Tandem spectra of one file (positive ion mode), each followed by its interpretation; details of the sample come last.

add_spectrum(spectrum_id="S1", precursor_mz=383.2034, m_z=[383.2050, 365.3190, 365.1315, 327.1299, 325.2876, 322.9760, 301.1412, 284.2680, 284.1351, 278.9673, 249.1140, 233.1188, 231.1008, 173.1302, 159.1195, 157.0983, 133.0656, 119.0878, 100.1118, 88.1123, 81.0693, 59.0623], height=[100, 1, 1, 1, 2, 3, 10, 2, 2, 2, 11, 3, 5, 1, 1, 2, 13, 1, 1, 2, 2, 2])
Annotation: The ion is C18H32NaO7+. Another ion of the same compound would help confirm this. It comes off at 71 s.

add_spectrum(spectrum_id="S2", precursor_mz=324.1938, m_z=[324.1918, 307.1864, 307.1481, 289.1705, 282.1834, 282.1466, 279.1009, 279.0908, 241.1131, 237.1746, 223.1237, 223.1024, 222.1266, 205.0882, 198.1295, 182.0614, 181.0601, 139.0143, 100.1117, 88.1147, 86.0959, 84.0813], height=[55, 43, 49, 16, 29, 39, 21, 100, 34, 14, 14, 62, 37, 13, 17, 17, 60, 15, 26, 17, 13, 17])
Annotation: Precursor loses C2H2O to 282.1834, C3H6 to 282.1466. Small ions: 100.1117 C6H14N+, 86.0959 C5H12N+, 84.0813 C5H10N+. It comes off at 329 s.

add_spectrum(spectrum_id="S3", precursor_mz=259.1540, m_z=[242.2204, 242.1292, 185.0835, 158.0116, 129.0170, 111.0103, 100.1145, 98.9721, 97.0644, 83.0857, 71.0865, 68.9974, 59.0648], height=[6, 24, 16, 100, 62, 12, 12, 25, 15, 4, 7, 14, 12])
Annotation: Precursor loses NH3 to 242.1292. Small ions: 71.0865 C5H11+. It comes off at 83 s.

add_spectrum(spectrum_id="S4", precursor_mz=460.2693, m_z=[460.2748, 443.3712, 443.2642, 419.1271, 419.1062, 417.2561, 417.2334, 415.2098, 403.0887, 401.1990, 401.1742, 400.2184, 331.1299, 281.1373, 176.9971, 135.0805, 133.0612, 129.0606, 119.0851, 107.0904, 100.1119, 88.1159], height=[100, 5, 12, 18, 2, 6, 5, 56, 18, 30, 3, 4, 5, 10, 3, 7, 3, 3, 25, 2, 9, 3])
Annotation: Formula candidates: C26H38NO6+ (45% of fragment height). Precursor loses C3H9N to 401.1990. Small ions: 119.0851 C9H11+, 100.1119 C6H14N+. It comes off at 114 s.

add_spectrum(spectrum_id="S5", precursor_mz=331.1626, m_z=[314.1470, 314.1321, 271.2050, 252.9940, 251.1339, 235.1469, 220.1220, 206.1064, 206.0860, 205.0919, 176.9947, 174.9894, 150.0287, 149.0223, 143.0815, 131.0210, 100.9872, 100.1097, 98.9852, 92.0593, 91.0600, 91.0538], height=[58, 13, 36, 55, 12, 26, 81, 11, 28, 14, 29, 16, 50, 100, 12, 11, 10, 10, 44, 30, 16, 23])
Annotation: Best ion formula, uncertain: C16H24N2NaO4+. (p = 0.66). It comes off at 91 s.
Peak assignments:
m/z 91.0538 C7H7+
m/z 131.0210 C5H4N2NaO+
m/z 143.0815 C6H11N2O2+
m/z 149.0223 C6H6NaO3+

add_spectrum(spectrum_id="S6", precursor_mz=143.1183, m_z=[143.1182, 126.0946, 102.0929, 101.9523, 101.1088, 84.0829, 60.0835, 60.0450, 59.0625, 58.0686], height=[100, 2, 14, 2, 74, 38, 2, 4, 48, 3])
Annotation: Best ion formula, uncertain: C7H15N2O+. The call may need more than this one scan. It comes off at 176 s.

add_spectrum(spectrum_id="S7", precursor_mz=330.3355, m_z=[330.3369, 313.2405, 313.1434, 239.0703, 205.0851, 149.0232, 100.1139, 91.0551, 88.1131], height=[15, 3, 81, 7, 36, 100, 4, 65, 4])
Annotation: Best ion formula, uncertain: C20H44NO2+. Much of the strong signal is not assigned to this ion. It comes off at 253 s.

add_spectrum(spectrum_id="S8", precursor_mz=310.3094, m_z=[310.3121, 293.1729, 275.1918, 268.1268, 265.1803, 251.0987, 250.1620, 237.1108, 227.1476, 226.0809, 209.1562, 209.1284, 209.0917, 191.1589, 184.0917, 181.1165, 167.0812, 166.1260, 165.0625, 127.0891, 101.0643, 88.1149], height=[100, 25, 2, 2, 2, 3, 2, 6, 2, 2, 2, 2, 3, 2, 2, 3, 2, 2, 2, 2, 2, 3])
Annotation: Unassigned. It comes off at 229 s.

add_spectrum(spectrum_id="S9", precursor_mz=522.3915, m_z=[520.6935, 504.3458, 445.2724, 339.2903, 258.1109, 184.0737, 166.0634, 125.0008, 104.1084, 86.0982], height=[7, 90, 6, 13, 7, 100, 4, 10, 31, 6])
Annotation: Tentatively the lipid LPC O-19:1 (C27H56NO6P, [M+H]+). (p = 0.72). It comes off at 107 s.
Peak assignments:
m/z 104.1084 C5H14NO+
m/z 125.0008 C2H6O4P+
m/z 184.0737 C5H15NO4P+
m/z 258.1109 C8H21NO6P+
m/z 339.2903 C21H39O3+

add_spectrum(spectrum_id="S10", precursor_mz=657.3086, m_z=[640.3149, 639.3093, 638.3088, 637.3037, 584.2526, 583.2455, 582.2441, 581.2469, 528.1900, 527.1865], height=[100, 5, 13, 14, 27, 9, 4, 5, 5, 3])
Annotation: Precursor loses HF to 637.3037. It comes off at 153 s.

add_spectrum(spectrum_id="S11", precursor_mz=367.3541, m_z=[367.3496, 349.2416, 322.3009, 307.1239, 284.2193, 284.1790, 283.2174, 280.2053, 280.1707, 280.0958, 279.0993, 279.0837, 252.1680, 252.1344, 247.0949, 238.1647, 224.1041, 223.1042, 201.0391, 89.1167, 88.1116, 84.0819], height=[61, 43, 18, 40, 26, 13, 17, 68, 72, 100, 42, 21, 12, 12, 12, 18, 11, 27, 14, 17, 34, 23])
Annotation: Small ions: 88.1116 C5H14N+, 84.0819 C5H10N+. It comes off at 255 s.

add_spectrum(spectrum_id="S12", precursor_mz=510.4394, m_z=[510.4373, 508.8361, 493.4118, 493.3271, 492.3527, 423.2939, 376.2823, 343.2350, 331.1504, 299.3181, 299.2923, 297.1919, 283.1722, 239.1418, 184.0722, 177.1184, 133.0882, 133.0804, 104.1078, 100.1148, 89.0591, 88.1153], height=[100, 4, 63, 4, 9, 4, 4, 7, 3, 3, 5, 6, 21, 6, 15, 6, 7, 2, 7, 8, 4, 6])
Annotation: Precursor loses NH3 to 493.4118. Small ions: 104.1078 C5H14NO+, 89.0591 C4H9O2+. It comes off at 177 s.

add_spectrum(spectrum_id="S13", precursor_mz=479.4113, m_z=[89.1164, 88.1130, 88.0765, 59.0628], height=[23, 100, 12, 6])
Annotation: Small ions: 88.1130 C5H14N+, 88.0765 C4H10NO+. It comes off at 202 s.

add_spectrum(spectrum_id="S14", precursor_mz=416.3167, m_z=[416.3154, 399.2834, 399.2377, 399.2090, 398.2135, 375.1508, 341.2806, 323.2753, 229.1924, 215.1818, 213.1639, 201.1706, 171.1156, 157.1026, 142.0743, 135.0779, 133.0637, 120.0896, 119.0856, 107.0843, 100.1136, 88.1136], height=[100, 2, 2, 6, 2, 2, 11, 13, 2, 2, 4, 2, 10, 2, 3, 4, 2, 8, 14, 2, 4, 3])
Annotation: Small ions: 157.1026 C12H13+, 119.0856 C9H11+. It comes off at 86 s.

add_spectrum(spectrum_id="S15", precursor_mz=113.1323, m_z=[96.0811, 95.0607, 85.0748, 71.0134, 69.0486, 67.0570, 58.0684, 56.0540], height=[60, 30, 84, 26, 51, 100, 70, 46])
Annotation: Best ion formula, uncertain: C8H17+. It comes off at 212 s.

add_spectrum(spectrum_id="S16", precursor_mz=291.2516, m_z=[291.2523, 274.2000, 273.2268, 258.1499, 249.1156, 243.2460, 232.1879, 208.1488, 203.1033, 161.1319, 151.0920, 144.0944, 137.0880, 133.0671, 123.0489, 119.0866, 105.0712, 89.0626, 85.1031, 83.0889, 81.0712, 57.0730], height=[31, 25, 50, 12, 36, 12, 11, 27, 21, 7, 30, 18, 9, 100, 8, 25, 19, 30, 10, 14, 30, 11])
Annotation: Small ions: 81.0712 C6H9+. It comes off at 73 s.

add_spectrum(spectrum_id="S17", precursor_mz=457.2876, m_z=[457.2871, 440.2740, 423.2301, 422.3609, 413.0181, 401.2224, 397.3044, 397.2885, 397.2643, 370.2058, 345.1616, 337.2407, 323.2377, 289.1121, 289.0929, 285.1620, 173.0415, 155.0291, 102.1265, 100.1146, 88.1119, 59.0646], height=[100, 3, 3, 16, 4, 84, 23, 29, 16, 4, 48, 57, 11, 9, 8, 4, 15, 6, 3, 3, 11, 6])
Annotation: Best ion formula, uncertain: C28H42O3P+. This scan alone may not settle the call. (p = 0.69). It comes off at 222 s.
Candidates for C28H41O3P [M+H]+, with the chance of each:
CC(C)(C)c1cc(C(C)(C)C)c2op(O)oc3c(C(C)(C)C)cc(C(C)(C)C)cc3c2c1, p=0.17
none of these, p=0.83
Peak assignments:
m/z 285.1620 C15H26O3P+
m/z 345.1616 C20H26O3P+
m/z 401.2224 C24H34O3P+
m/z 457.2871 C28H42O3P+ (precursor)

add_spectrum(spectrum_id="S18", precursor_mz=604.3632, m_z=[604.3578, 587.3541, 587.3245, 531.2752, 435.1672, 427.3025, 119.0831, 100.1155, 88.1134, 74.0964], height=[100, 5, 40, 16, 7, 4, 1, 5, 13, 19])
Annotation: Formula candidates: C37H50NO6+ (81% of fragment height); C30H55NO9P+ (81% of fragment height). Small ions: 88.1134 C5H14N+, 74.0964 C4H12N+. It comes off at 182 s.

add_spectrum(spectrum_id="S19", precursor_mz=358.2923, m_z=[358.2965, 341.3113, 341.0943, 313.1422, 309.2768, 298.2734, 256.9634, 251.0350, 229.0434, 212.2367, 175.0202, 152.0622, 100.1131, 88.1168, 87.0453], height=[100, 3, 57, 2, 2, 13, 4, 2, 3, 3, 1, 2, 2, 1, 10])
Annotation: Best ion formula, uncertain: C20H40NO4+. It comes off at 168 s.

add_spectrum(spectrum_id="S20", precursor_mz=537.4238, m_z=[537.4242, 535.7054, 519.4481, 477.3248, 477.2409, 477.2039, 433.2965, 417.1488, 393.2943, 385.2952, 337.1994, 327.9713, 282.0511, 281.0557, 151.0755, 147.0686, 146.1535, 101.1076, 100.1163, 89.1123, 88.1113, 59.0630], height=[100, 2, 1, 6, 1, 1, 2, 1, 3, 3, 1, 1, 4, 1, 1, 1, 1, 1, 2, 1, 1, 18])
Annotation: Small ions: 146.1535 C8H20NO+, 88.1113 C5H14N+. It comes off at 248 s.

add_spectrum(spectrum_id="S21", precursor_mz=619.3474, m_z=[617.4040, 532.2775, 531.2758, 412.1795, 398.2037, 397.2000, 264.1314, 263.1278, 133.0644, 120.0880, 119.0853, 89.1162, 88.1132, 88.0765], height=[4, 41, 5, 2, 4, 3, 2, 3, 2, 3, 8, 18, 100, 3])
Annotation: Small ions: 119.0853 C9H11+, 88.1132 C5H14N+. It comes off at 128 s.

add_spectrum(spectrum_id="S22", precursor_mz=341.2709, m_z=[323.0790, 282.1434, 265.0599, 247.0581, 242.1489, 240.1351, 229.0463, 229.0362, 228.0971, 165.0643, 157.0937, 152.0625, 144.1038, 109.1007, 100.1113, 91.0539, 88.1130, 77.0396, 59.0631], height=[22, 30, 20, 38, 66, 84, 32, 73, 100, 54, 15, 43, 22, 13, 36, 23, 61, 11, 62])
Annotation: Small ions: 100.1113 C6H14N+, 91.0539 C7H7+, 88.1130 C5H14N+, 77.0396 C6H5+. It comes off at 114 s.

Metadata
Organism: Homo sapiens
Treatment: rest
Clinical group: scleroderma with PAH
Method: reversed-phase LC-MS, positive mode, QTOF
Material: plasma
Title: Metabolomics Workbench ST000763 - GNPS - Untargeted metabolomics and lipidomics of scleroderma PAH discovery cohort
